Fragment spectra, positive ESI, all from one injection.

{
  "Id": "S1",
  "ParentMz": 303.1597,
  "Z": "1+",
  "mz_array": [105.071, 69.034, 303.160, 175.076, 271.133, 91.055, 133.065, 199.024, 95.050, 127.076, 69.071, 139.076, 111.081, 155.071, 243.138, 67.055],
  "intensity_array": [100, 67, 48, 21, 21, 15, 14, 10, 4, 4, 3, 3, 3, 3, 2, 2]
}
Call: Likely formula C18H22O4 ([M+H]+, ion C18H23O4+). Elutes at 227 s.
Peaks:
  303.160: precursor
  271.133: C17H19O3+ (loss of CH4O)
  175.076: C11H11O2+
  133.065: C9H9O+
  127.076: C7H11O2+
  105.071: C8H9+
  95.050: C6H7O+
  91.055: C7H7+
  69.034: C4H5O+

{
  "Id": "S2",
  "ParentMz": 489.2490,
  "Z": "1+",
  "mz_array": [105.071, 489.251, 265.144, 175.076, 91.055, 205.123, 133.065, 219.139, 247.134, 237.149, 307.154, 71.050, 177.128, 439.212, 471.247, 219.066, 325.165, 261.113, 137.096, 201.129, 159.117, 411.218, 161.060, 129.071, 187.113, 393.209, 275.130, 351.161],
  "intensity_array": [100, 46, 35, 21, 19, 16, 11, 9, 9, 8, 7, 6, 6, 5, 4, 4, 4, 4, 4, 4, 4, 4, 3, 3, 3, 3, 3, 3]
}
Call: Formula candidates: C27H37O8+ (90% of fragment height). Under C27H37O8+: assigned ions: 439.212 C26H31O6+, 325.165 C17H25O6+, 265.144 C15H21O4+, 261.113 C15H17O4+, 247.134 C15H19O3+, 237.149 C14H21O3+, 219.139 C14H19O2+, 219.066 C12H11O4+, 205.123 C13H17O2+, 201.129 C14H17O+, 177.128 C12H17O+, 175.076 C11H11O2+, 159.117 C12H15+, 137.096 C9H13O+, 133.065 C9H9O+, 105.071 C8H9+, 91.055 C7H7+, 71.050 C4H7O+. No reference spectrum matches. Elutes at 231 s.

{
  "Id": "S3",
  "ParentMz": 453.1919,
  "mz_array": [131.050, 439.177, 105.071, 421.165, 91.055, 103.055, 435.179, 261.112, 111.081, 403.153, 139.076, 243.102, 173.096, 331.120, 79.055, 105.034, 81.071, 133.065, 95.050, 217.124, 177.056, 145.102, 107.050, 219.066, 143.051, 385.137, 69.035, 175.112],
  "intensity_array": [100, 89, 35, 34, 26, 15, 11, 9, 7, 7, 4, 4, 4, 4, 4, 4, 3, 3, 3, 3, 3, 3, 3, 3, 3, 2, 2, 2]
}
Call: Ion formula probably C26H29O7+. Another ion of the same compound would help confirm this. Elutes at 235 s.
Peaks:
  439.177: C25H27O7+ (loss of CH2)
  421.165: C25H25O6+ (loss of CH4O)
  131.050: C9H7O+
  111.081: C7H11O+
  105.071: C8H9+
  103.055: C8H7+
  91.055: C7H7+

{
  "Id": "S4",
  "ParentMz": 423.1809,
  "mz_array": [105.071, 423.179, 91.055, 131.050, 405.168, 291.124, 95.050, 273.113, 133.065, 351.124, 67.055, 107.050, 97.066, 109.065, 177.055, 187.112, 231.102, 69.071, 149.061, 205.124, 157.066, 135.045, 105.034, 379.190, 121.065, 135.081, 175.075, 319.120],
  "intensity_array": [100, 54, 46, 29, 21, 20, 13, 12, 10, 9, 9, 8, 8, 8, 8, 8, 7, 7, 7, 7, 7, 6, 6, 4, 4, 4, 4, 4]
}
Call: Formula candidates: C25H27O6+ (94% of fragment height). Under C25H27O6+: main product ions: 351.124 C21H19O5+, 291.124 C16H19O5+, 273.113 C16H17O4+, 231.102 C14H15O3+, 205.124 C13H17O2+, 187.112 C13H15O+, 177.055 C10H9O3+, 157.066 C11H9O+, 149.061 C9H9O2+, 135.045 C8H7O2+, 133.065 C9H9O+, 131.050 C9H7O+, 109.065 C7H9O+, 107.050 C7H7O+, 105.071 C8H9+, 105.034 C7H5O+, 97.066 C6H9O+, 95.050 C6H7O+, 91.055 C7H7+, 69.071 C5H9+, 67.055 C5H7+. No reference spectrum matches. Elutes at 233 s.

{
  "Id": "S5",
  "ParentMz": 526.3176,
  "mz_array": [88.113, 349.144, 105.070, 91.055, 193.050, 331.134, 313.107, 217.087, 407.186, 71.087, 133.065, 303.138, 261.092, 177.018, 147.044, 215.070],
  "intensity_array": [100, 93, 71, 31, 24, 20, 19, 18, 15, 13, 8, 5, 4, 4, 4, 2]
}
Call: Fragments with one fitting formula: 105.070 C8H9+, 91.055 C7H7+, 88.113 C5H14N+. Often a marker: 91.055 (benzyl or tropylium); isomers are possible. No confident formula. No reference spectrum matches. Elutes at 231 s.

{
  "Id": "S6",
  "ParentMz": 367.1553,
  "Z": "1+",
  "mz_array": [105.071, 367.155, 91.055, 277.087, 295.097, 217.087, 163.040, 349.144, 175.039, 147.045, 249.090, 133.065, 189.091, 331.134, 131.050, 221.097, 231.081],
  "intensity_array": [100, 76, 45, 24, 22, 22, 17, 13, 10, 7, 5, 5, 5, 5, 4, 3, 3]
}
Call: Formula candidates: C22H23O5+ (93% of fragment height). Under C22H23O5+: fragments: 349.144 C22H21O4+, 331.134 C22H19O3+, 295.097 C18H15O4+, 277.087 C18H13O3+, 217.087 C13H13O3+, 189.091 C12H13O2+, 175.039 C10H7O3+, 163.040 C9H7O3+, 147.045 C9H7O2+, 133.065 C9H9O+, 105.071 C8H9+, 91.055 C7H7+. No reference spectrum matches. Elutes at 228 s.

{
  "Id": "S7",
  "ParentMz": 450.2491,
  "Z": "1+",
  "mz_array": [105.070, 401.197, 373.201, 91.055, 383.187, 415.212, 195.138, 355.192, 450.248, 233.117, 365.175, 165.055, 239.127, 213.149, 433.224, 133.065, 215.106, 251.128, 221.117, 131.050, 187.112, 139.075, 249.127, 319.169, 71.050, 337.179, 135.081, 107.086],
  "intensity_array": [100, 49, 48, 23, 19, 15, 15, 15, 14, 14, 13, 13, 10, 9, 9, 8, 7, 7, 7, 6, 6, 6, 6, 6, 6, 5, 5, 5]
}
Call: Likely formula C24H32O7 ([M+NH4]+, ion C24H36NO7+). Elutes at 230 s.
Peaks:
  450.248: precursor
  433.224: C24H33O7+ (loss of NH3)
  415.212: C24H31O6+ (loss of H2O + NH3)
  401.197: C23H29O6+ (loss of CH7NO)
  383.187: C23H27O5+ (loss of CH9NO2)
  373.201: C22H29O5+ (loss of C2H7NO2)
  365.175: C23H25O4+ (loss of CH11NO3)
  355.192: C22H27O4+ (loss of C2H9NO3)
  319.169: C22H23O2+
  213.149: C12H21O3+
  195.138: C12H19O2+
  187.112: C13H15O+
  165.055: C9H9O3+
  139.075: C8H11O2+
  135.081: C9H11O+
  133.065: C9H9O+
  131.050: C9H7O+
  107.086: C8H11+
  105.070: C8H9+
  91.055: C7H7+
  71.050: C4H7O+
Structure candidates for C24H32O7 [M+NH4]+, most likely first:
  0.38 Eplerenone hydroxy acid, COC(=O)C1CC2=CC(=O)CCC2(C)C23OC2CC2(C)C(CCC2(O)CCC(=O)O)C13
  0.08 CC1C(O)CC2C(C)C(OC(=O)CCc3ccccc3)OC3OC4(C)CCC1C32OO4
  0.03 COC(=O)C1C(O)C2=CC(O)CCC2(C)C23OC2CC2(C)C(CCC24CCC(=O)O4)C13
  0.51 not listed

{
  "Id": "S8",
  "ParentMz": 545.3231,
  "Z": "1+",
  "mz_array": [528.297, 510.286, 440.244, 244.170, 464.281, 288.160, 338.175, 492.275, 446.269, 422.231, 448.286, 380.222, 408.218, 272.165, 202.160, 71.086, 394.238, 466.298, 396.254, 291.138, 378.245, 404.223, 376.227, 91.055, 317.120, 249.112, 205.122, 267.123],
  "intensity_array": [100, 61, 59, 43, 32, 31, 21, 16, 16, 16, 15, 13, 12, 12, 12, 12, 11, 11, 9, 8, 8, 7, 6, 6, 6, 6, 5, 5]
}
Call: Ion formula probably C30H45N2O7+. Elutes at 229 s.
Peaks:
  528.297: C30H42NO7+ (loss of NH3)
  510.286: C30H40NO6+ (loss of H2O + NH3)
  492.275: C30H38NO5+ (loss of 2 H2O + NH3)
  466.298: C29H40NO4+ (loss of CH5NO3)
  464.281: C29H38NO4+ (loss of CH7NO3)
  448.286: C29H38NO3+ (loss of CH7NO4)
  446.269: C29H36NO3+ (loss of CH9NO4)
  440.244: C26H34NO5+
  422.231: C23H34O7+•
  396.254: C25H34NO3+
  394.238: C25H32NO3+
  380.222: C24H30NO3+
  378.245: C25H32NO2+
  338.175: C21H24NO3+
  288.160: C17H22NO3+
  272.165: C17H22NO2+
  267.123: C14H19O5+
  244.170: C16H22NO+
  202.160: C14H20N+
  91.055: C7H7+
  71.086: C5H11+

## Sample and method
Species: Secamone ligustrifolia
Acquired on: Q Exactive
This injection: material: leaves; method: Q Exactive, reverse phase C18, ESI positive; extract: ethyl acetate (100%)
Title: sdiv ecometabolomics toydataset
Repository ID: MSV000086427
